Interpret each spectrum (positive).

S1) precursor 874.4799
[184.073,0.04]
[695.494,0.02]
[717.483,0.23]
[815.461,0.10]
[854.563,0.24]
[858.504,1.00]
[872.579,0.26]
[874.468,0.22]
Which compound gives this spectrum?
Ion formula probably C49H74KNO8P+. This ion alone may not settle the call. Much of the strong signal is not assigned to this ion. Retention time: 5.7 min.

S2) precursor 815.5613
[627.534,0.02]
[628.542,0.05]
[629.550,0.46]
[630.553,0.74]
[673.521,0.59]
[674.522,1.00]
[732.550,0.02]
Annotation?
Ion formula probably C48H80O8P+. This ion alone may not settle the call. Retention time: 6.1 min.
Assigned peaks: 629.550 C41H73O4+ loss of C7H7O4P

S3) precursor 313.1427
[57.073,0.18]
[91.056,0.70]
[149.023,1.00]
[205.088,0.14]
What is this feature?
[M+H]+ of C19H20O4; probably Benzyl butyl phthalate, CCCCOC(=O)c1ccccc1C(=O)OCc1ccccc1 or a near isomer. Retention time: 6.3 min.
Assigned peaks: 205.088 C12H13O3+ loss of C7H8O; 149.023 C8H5O3+ loss of C11H16O
Structure candidates for C19H20O4 [M+H]+, most likely first: Benzyl butyl phthalate, CCCCOC(=O)c1ccccc1C(=O)OCc1ccccc1, p=0.45; other, p=0.55

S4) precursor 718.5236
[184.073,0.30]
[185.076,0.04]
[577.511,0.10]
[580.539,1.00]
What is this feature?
Ion formula probably C42H72NO8+. Retention time: 6.3 min.

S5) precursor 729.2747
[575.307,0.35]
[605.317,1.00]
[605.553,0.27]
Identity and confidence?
Formula candidates: C38H41N4O11+, score 0.09. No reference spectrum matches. Retention time: 6.4 min.

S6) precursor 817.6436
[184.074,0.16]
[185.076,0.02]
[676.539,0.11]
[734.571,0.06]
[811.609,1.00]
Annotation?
Ion formula probably C45H90N2O8P+. Much of the strong signal is not assigned to this ion. Retention time: 6.5 min.

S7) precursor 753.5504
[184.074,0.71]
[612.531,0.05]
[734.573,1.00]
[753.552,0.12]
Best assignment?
Ion formula probably C42H78N2O7P+. Much of the strong signal is not assigned to this ion. Retention time: 6.6 min.

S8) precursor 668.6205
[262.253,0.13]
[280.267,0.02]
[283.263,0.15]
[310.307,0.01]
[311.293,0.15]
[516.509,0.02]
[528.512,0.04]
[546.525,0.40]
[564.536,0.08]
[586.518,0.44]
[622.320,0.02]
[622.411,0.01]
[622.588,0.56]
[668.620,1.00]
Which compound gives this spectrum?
Ion formula probably C41H82NO5+. Retention time: 6.9 min.
Assigned peaks: 668.620 C41H82NO5+ (precursor); 564.536 C36H70NO3+ loss of C5H12O2; 311.293 C20H39O2+; 283.263 C18H35O2+; 262.253 C18H32N+

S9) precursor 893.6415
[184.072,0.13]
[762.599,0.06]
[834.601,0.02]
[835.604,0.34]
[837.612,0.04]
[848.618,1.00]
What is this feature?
A weak lead: PC 42:7;O, C50H86NO9P, [M+NH4]+. Retention time: 7.0 min.
Assigned peaks: 848.618 C49H87NO8P+ loss of CH3NO; 184.072 C5H15NO4P+

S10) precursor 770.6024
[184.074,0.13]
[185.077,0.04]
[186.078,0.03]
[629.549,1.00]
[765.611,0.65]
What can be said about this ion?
Probably PC O-36:3, C44H84NO7P, as [M+H]+. Retention time: 7.1 min.
Assigned peaks: 629.549 C41H73O4+ loss of C3H12NO3P; 184.074 C5H15NO4P+

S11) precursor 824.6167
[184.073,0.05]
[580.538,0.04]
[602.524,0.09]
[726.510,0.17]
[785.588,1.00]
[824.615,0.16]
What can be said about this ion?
C47H87NO8P+; most likely C47H86NO8P as [M+H]+. No structure assigned. Retention time: 7.1 min.
Assigned peaks: 824.615 C47H87NO8P+ (precursor); 726.510 C40H73NO8P+ loss of C7H14; 602.524 C35H73NO4P+; 184.073 C5H15NO4P+

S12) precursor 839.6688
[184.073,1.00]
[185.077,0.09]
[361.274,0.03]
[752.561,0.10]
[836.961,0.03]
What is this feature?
C48H92N2O7P+; most likely C48H88NO7P as [M+NH4]+. No structure assigned. Retention time: 7.2 min.
Assigned peaks: 752.561 C43H79NO7P+ loss of C5H13N; 184.073 C5H15NO4P+

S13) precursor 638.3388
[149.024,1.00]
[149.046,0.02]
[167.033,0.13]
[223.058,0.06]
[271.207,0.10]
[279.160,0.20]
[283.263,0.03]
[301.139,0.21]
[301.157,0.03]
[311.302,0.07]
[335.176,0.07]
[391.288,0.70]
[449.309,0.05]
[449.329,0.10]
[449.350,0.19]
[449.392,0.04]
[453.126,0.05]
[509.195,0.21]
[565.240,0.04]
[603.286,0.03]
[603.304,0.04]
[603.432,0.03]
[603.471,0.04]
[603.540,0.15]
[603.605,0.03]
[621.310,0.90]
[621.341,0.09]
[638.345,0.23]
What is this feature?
Mass differences fit NH3 to 621.310. Formula candidates: C35H48N3O8+, score 0.09. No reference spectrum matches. Retention time: 7.3 min.

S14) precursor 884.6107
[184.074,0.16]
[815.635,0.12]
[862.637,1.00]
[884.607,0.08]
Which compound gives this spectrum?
Ion formula probably C50H88NNaO8P+. This ion alone may not settle the call. Much of the strong signal is not assigned to this ion. Retention time: 7.3 min.

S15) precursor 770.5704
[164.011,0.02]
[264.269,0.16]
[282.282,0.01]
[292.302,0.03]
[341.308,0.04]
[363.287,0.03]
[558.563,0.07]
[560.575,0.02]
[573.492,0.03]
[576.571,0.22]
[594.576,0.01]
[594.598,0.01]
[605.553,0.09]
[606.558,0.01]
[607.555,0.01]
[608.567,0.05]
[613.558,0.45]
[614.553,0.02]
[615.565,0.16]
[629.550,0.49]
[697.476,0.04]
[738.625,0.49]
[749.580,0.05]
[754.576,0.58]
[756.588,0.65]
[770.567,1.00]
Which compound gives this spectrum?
Ion formula probably C41H82NNaO8P+. Retention time: 7.3 min.

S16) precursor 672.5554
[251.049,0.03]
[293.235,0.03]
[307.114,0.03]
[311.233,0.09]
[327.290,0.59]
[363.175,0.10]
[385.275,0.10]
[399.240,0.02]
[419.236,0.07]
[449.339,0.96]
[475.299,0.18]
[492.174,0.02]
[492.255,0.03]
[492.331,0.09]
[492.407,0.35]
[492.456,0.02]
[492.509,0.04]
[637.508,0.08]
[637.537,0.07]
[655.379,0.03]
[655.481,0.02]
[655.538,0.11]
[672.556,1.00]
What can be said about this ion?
Ion formula probably C42H74NO5+. Retention time: 7.7 min.

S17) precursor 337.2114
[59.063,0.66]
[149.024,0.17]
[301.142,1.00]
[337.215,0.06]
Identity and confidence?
Reads as metal adduct ion. Retention time: 7.7 min.

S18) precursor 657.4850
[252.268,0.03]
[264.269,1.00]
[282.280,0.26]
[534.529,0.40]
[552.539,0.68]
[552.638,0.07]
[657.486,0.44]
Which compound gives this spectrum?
Ion formula probably C39H70KO5+. This ion alone may not settle the call. Much of the strong signal is not assigned to this ion. Retention time: 7.8 min.

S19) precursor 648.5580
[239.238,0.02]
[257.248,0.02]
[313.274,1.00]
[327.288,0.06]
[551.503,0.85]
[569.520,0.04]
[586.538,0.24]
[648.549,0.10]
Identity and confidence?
Ion formula probably C40H74NO5+. Retention time: 7.8 min.
Assigned peaks: 551.503 C35H67O4+ loss of C5H7NO; 327.288 C20H39O3+; 313.274 C19H37O3+

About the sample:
Organism or sample type: Mus musculus
Time: 1 year old
Genotype: wild type
Material: retinal tissue
Title: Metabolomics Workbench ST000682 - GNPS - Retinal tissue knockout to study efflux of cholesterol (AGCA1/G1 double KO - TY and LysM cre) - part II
Tags: Metabolomics Workbench, ST000682, MS analysis
